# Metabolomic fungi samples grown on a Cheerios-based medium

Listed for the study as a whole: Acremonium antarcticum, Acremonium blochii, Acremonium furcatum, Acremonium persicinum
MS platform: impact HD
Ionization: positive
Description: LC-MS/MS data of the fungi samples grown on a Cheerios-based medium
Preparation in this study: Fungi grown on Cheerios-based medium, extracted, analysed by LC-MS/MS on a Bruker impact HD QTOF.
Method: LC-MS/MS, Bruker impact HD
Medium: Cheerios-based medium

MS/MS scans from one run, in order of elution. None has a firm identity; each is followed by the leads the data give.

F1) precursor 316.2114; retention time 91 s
84.0812   62 "C5H10N+" | 99.0447   150 "C5H7O2+" | 105.0323   96 "C7H5O+" |
115.0386   131 "C5H7O3+" | 123.0788   74 "C8H11O+" | 123.1187   73 |
144.0646   61 "C6H10NO3+" | 149.0594   333 "C9H9O2+" | 159.0640   475 "C7H11O4+" |
160.0685   85 | 176.0907   128 "C7H14NO4+" | 216.1235   1000 "C10H18NO4+" |
259.1318   45 | 316.2106   272 "precursor"
Identity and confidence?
Tentatively COC(=O)CCC(=O)OCCN1C(C)(C)CC(O)CC1(C)C (C16H29NO5, [M+H]+).
Ranked candidates for C16H29NO5 [M+H]+: 0.52 COC(=O)CCC(=O)OCCN1C(C)(C)CC(O)CC1(C)C; 0.06 C=C(CC(=O)OC)OOCCN1C(C)(C)CC(O)CC1(C)C; 0.03 COC(=O)CCC(=O)OCCN1C(C)(C)CCC(O)C1(C)C; 0.39 none of these

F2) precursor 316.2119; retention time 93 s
85.0629   51 | 97.0639   62 "C6H9O+" | 99.0429   131 "C5H7O2+" |
102.0928   145 | 103.0936   57 | 105.0334   104 "C7H5O+" |
115.0375   265 "C5H7O3+" | 123.0798   48 "C8H11O+" | 123.1172   114 "C9H15+" |
144.0647   111 "C6H10NO3+" | 149.0601   254 "C9H9O2+" | 159.0646   579 "C7H11O4+" |
176.0919   210 "C7H14NO4+" | 181.0506   46 | 187.0092   42 |
216.1227   1000 "C10H18NO4+" | 217.1241   121 | 316.2130   286 "precursor"
Best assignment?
Tentatively COC(=O)CCC(=O)OCCN1C(C)(C)CC(O)CC1(C)C (C16H29NO5, [M+H]+).
Ranked candidates for C16H29NO5 [M+H]+: 0.52 COC(=O)CCC(=O)OCCN1C(C)(C)CC(O)CC1(C)C; 0.06 C=C(CC(=O)OC)OOCCN1C(C)(C)CC(O)CC1(C)C; 0.03 COC(=O)CCC(=O)OCCN1C(C)(C)CCC(O)C1(C)C; 0.39 none of these

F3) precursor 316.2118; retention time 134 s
81.0692   158 "C6H9+" | 84.0814   89 "C5H10N+" | 102.0911   1000 "C5H12NO+" |
105.0347   69 | 115.0361   81 | 123.1164   460 "C9H15+" |
128.1060   90 "C7H14NO+" | 149.0586   271 "C9H9O2+" | 241.0647   44 |
298.0586   51 | 316.2121   223 "precursor"
Annotation?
Likely formula C16H29NO5 ([M+H]+, ion C16H30NO5+).
Ranked candidates for C16H29NO5 [M+H]+: 0.21 COC(=O)CCC(=O)OCCN1C(C)(C)CC(O)CC1(C)C; 0.06 COC(=O)CCC(=O)OC1CC(C)(C)N(CCO)C(C)(C)C1 (in silico); 0.73 none of these

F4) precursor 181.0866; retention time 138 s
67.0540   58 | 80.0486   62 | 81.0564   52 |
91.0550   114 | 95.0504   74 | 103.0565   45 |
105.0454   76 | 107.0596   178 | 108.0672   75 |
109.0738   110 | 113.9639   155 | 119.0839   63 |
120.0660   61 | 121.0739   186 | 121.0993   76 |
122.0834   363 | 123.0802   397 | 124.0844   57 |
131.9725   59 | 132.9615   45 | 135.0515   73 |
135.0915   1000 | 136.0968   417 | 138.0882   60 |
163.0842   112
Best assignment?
Ion formula probably C10H13O3+. This scan alone may not settle the call. Some main peaks are unassigned, so the spectrum may be mixed.

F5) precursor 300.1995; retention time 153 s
81.0688   102 "C6H9+" | 84.0810   73 | 85.0646   104 "C5H9O+" |
99.0434   127 "C5H7O2+" | 102.0914   78 | 115.0379   147 "C5H7O3+" |
123.1161   405 "C9H15+" | 126.0542   44 | 140.1423   49 |
143.0940   887 | 144.0650   50 | 145.0484   262 "C6H9O4+" |
156.1022   91 "C8H14NO2+" | 159.0650   377 "C7H11O4+" | 162.0774   85 |
165.1071   54 | 169.0963   58 | 176.0916   44 |
184.1339   74 "C10H18NO2+" | 193.1383   121 | 202.1075   874 "C9H16NO4+ loss of C3H14O3" |
203.1101   117 | 216.1228   1000 "C10H18NO4+ loss of C2H12O3" | 217.1250   100 |
227.1387   177 | 245.1499   352 | 246.1536   44 |
250.1536   164
Annotation?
Ion formula probably C12H30NO7+. This spectrum alone may not be enough to confirm it.

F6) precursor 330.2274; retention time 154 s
81.0688   70 "C6H9+" | 84.0806   54 "C5H10N+" | 101.0244   57 |
102.0912   1000 "C5H12NO+" | 103.0937   80 | 116.1052   102 "C6H14NO+" |
119.0854   47 "C9H11+" | 123.1158   327 "C9H15+" | 128.1066   101 "C7H14NO+" |
129.0541   41 "C6H9O3+" | 130.1225   50 "C7H16NO+" | 137.0569   43 |
149.0591   106 "C9H9O2+" | 169.0850   47 "C9H13O3+" | 330.2274   239 "precursor"
What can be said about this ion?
Likely formula C17H31NO5 ([M+H]+, ion C17H32NO5+).
Ranked candidates for C17H31NO5 [M+H]+: 0.19 CCOC(=O)CCC(=O)OC1CC(C)(C)N(CCO)C(C)(C)C1 (in silico); 0.81 none of these

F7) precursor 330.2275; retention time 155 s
81.0705   54 "C6H9+" | 84.0815   78 "C5H10N+" | 95.0485   41 "C6H7O+" |
101.0249   50 | 102.0905   1000 "C5H12NO+" | 103.0958   44 |
116.1054   62 "C6H14NO+" | 123.1151   447 "C9H15+" | 124.1195   68 |
128.1035   59 | 129.0546   98 "C6H9O3+" | 149.0590   90 "C9H9O2+" |
184.1724   47 | 330.2290   267 "precursor"
Best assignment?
Likely formula C17H31NO5 ([M+H]+, ion C17H32NO5+).
Ranked candidates for C17H31NO5 [M+H]+: 0.19 CCOC(=O)CCC(=O)OC1CC(C)(C)N(CCO)C(C)(C)C1 (in silico); 0.81 none of these

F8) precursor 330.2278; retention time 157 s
81.0697   100 "C6H9+" | 84.0793   131 "C5H10N+" | 95.0860   41 "C7H11+" |
101.0223   82 "C4H5O3+" | 102.0911   1000 "C5H12NO+" | 103.0930   51 |
115.0406   48 | 116.1054   130 "C6H14NO+" | 121.0990   49 |
123.0803   44 "C8H11O+" | 123.1168   414 "C9H15+" | 124.1197   57 |
128.1062   99 "C7H14NO+" | 129.0536   132 "C6H9O3+" | 142.1215   62 "C8H16NO+" |
149.0585   102 "C9H9O2+" | 184.1674   96 "C11H22NO+" | 296.0923   55 |
330.2267   344 "precursor"
Annotation?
Likely formula C17H31NO5 ([M+H]+, ion C17H32NO5+).
Ranked candidates for C17H31NO5 [M+H]+: 0.19 CCOC(=O)CCC(=O)OC1CC(C)(C)N(CCO)C(C)(C)C1 (in silico); 0.81 none of these

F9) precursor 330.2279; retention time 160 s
81.0700   95 "C6H9+" | 84.0806   87 "C5H10N+" | 101.0215   81 |
102.0909   1000 "C5H12NO+" | 103.0928   52 | 123.1158   345 "C9H15+" |
128.1069   134 "C7H14NO+" | 129.0540   143 "C6H9O3+" | 149.0591   59 "C9H9O2+" |
330.2289   193 "precursor"
Identity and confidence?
Likely formula C17H31NO5 ([M+H]+, ion C17H32NO5+).
Ranked candidates for C17H31NO5 [M+H]+: 0.19 CCOC(=O)CCC(=O)OC1CC(C)(C)N(CCO)C(C)(C)C1 (in silico); 0.81 none of these

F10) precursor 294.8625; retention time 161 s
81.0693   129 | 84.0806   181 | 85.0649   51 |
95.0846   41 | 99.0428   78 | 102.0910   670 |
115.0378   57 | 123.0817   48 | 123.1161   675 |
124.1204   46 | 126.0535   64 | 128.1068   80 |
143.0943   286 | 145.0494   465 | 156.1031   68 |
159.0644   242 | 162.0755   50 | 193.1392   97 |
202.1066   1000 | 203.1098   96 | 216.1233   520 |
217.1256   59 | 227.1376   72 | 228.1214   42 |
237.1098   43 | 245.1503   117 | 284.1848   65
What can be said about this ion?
By mass alone: 84.0806 C5H10N+, 81.0693 C6H9+.

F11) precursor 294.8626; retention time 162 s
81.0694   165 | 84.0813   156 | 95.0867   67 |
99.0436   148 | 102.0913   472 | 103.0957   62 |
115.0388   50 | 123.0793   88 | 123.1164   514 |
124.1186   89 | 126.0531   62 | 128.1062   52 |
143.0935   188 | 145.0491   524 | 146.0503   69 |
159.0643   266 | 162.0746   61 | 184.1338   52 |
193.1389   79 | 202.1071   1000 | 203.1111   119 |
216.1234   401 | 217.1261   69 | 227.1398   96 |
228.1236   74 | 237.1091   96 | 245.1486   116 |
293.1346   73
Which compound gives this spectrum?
By mass alone: 84.0813 C5H10N+, 81.0694 C6H9+.

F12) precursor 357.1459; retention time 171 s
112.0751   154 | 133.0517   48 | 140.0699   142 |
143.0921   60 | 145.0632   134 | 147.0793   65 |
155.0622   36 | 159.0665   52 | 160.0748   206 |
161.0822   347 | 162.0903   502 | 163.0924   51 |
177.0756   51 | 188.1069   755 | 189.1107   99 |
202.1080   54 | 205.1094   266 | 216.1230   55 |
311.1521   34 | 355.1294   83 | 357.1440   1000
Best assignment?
Formula candidates: C19H21N2O5+ 0.29.

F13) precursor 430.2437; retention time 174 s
99.0441   64 "C5H7O2+" | 102.0908   67 "C5H12NO+" | 115.0378   127 "C5H7O3+ (piece *C(=O)CCC(=O)OC)" |
123.1162   216 "C9H15+" | 159.0644   316 "C7H11O4+ (piece *CCOC(=O)CCC(=O)OC)" | 176.0916   42 "C7H14NO4+" |
216.1229   1000 "C10H18NO4+" | 217.1249   101 | 230.1382   170 "C11H20NO4+" |
242.1366   60 "C12H20NO4+" | 430.2446   100 "precursor"
What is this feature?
Likely COC(=O)CCC(=O)OCCN1C(C)(C)CC(OC(=O)CCC(=O)OC)CC1(C)C (C21H35NO8, [M+H]+).
Ranked candidates for C21H35NO8 [M+H]+: 0.77 COC(=O)CCC(=O)OCCN1C(C)(C)CC(OC(=O)CCC(=O)OC)CC1(C)C; 0.23 none of these

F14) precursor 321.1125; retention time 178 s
123.0432   159 | 160.0511   56 | 161.0592   321 "C10H9O2+" |
162.0639   52 | 198.0677   62 | 199.0749   241 "C13H11O2+" |
235.0750   60 "C16H11O2+ loss of C4H6O2" | 236.0825   60 | 237.0903   193 "C16H13O2+ loss of C4H4O2" |
250.0981   81 | 251.1060   130 "C17H15O2+ loss of C3H2O2" | 261.0905   67 "C18H13O2+ loss of C2H4O2" |
263.0705   111 "C17H11O3+ loss of C3H6O" | 264.0773   156 | 275.1064   98 "C19H15O2+ loss of CH2O2" |
277.0855   63 "C18H13O3+ loss of C2H4O" | 278.0932   230 | 279.1008   161 "C18H15O3+ loss of C2H2O" |
288.0778   141 | 289.0839   89 "C19H13O3+ loss of CH4O" | 291.0647   74 "C18H11O4+ loss of C2H6" |
293.1174   223 "C19H17O3+ loss of CO" | 303.1012   114 "C20H15O3+ loss of H2O" | 304.1086   50 |
305.0806   51 "C19H13O4+ loss of CH4" | 306.0887   662 | 307.0922   117 |
321.1124   1000 "precursor"
Identity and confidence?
Likely formula C20H16O4 ([M+H]+, ion C20H17O4+).

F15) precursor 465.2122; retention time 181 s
183.1162   211 "C14H15+" | 187.1480   227 "C14H19+" | 189.0904   172 "C12H13O2+" |
195.1154   147 "C15H15+" | 197.0955   190 "C14H13O+" | 209.0959   252 "C15H13O+" |
210.1029   302 | 211.1109   511 "C15H15O+" | 212.1179   148 |
223.1110   198 "C16H15O+" | 225.1272   1000 "C16H17O+" | 226.1305   182 |
227.1068   324 "C15H15O2+" | 229.1215   188 "C15H17O2+" | 239.1059   154 "C16H15O2+" |
247.0973   329 "C14H15O4+" | 265.1586   278 "C19H21O+" | 267.1373   172 "C18H19O2+" |
271.1694   237 "C18H23O2+" | 281.1527   188 "C19H21O2+" | 283.1690   211 "C19H23O2+" |
293.1179   168 | 295.1331   324 | 311.1270   234 |
323.1279   240 | 327.1230   156 | 411.1801   224 "C24H27O6+ loss of 3 H2O" |
429.1909   435 "C24H29O7+ loss of 2 H2O"
Identity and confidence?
Ion formula probably C24H33O9+.

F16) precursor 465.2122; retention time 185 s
119.0850   169 "C9H11+" | 133.1015   192 "C10H13+" | 134.1085   854 |
149.0581   254 "C9H9O2+" | 159.0799   212 "C11H11O+" | 161.0950   425 "C11H13O+" |
175.0754   553 "C11H11O2+" | 175.1104   173 "C12H15O+" | 176.0823   372 |
189.1256   165 "C13H17O+" | 191.0700   594 "C11H11O3+" | 203.1051   190 "C13H15O2+" |
215.0708   249 "C13H11O3+" | 217.1216   594 "C14H17O2+" | 218.1281   259 |
225.1238   182 | 227.1068   275 "C15H15O2+" | 241.1234   205 |
245.1174   1000 "C15H17O3+" | 246.1225   464 | 247.1273   177 |
267.1358   164 "C18H19O2+" | 337.1810   272 "C22H25O3+" | 355.1894   227 "C22H27O4+" |
371.1498   344 "C21H23O6+ loss of C3H10O3" | 383.1854   323 "C23H27O5+ loss of CH6O4" | 411.1799   375 "C24H27O6+ loss of 3 H2O" |
429.1925   343
Which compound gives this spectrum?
Ion formula probably C24H33O9+.

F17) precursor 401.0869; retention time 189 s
119.0482   64 "C8H7O+" | 137.0589   184 "C8H9O2+" | 138.0306   78 |
147.0434   1000 "C9H7O2+" | 148.0477   128 | 151.0386   60 "C8H7O3+" |
152.0475   46 | 153.0542   129 "C8H9O3+" | 165.0540   444 "C9H9O3+" |
166.0594   46 | 176.0464   126 | 177.0544   300 "C10H9O3+" |
179.0332   304 "C9H7O4+" | 180.0407   152 | 181.0490   85 "C9H9O4+" |
193.0492   399 "C10H9O4+" | 194.0565   722 | 195.0618   88 |
197.0435   44 "C9H9O5+" | 215.0710   42 "C13H11O3+" | 253.0860   69 "C16H13O3+" |
257.0808   100 "C15H13O4+" | 265.0865   53 "C17H13O3+" | 269.0808   248 "C16H13O4+" |
281.0855   49 | 285.0750   45 "C16H13O5+" | 297.0764   102 "C17H13O5+" |
373.0955   43
What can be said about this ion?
Ion formula probably C20H17O9+. This scan alone may not settle the call.

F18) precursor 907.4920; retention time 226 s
241.0969   45 "C14H13N2O2+" | 258.1235   78 "C14H16N3O2+" | 405.2751   48 |
420.1879   150 | 421.1917   41 | 457.2192   94 |
485.2144   1000 | 486.2184   257 | 487.2200   46 |
503.2254   769 | 504.2289   200 | 889.4833   71 "C46H65N8O10+ loss of H2O" |
890.4835   44 | 907.4922   130 "precursor"
Best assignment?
Tentatively Aselacin C, CCCCCC=CC=CC(=O)CCCCCCCC(=O)NC(CCC(N)=O)C(=O)NC1C(=O)NCCC(=O)NC(Cc2c[nH]c3ccccc23)C(=O)NC(CO)C(=O)NCC(=O)OC1C or a related isomer (C46H66N8O11, [M+H]+). Class: Peptidomimetics.
Ranked candidates for C46H66N8O11 [M+H]+: 0.42 Aselacin C, CCCCCC=CC=CC(=O)CCCCCCCC(=O)NC(CCC(N)=O)C(=O)NC1C(=O)NCCC(=O)NC(Cc2c[nH]c3ccccc23)C(=O)NC(CO)C(=O)NCC(=O)OC1C; 0.58 none of these

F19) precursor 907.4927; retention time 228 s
241.0963   45 "C14H13N2O2+" | 258.1237   70 "C14H16N3O2+" | 420.1883   145 |
457.2198   104 | 485.2144   1000 | 486.2176   271 |
487.2172   48 | 503.2254   762 | 504.2285   191 |
889.4833   79 "C46H65N8O10+ loss of H2O" | 907.4945   98 "precursor"
Best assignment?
Tentatively Aselacin C, CCCCCC=CC=CC(=O)CCCCCCCC(=O)NC(CCC(N)=O)C(=O)NC1C(=O)NCCC(=O)NC(Cc2c[nH]c3ccccc23)C(=O)NC(CO)C(=O)NCC(=O)OC1C or a related isomer (C46H66N8O11, [M+H]+).
Ranked candidates for C46H66N8O11 [M+H]+: 0.42 Aselacin C, CCCCCC=CC=CC(=O)CCCCCCCC(=O)NC(CCC(N)=O)C(=O)NC1C(=O)NCCC(=O)NC(Cc2c[nH]c3ccccc23)C(=O)NC(CO)C(=O)NCC(=O)OC1C; 0.58 none of these
